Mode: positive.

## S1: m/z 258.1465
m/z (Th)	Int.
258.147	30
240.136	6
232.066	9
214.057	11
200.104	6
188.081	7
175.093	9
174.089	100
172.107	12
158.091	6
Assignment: Ranked ion formulas (unconfirmed): C16H20NO2+ 0.89. If right, neutral C16H19NO2, [M+H]+. Under C16H20NO2+: assigned ions: 240.136 C16H18NO+, 200.104 C13H14NO+, 174.089 C11H12NO+. RT 3.1 min.

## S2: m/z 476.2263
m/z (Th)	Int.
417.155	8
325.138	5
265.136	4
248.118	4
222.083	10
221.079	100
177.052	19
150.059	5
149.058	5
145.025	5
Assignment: Ion formula probably C25H34NO8+. (p = 0.62). RT 3.4 min.
Peak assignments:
149.058 C9H9O2+
177.052 C10H9O3+
221.079 C12H13O4+
325.138 C20H21O4+

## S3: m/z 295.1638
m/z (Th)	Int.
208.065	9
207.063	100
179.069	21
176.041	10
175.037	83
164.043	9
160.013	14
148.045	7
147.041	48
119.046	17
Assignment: [M+H]+ of C15H22N2O4, probably Sinapoylputrescine, COc1cc(C=CC(=O)NCCCCN)cc(OC)c1O. (p = 0.75). RT 3.2 min.
Peak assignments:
147.041 C9H7O2+ coumaroyl acylium
179.069 C10H11O3+ from *C=Cc1cc(OC)c(O)c(OC)c1
207.063 C11H11O4+ from *C(=O)C=Cc1cc(OC)c(O)c(OC)c1
Ranked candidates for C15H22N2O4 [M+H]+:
Sinapoylputrescine, COc1cc(C=CC(=O)NCCCCN)cc(OC)c1O 75%
something else 25%

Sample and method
Source given for the study: food metagenome
MS platform: maXis
This injection: setting: solid material, frozen; material: Other_vegetables_spices_mix_NFS; method: C18 reverse phase UHPLC, ESI positive, Bruker maXis impact HD; food category: food_source_plant; extract: ethanol-water (19:1)
Data set: GFOP - Food - Beverage - Data set 1
Repository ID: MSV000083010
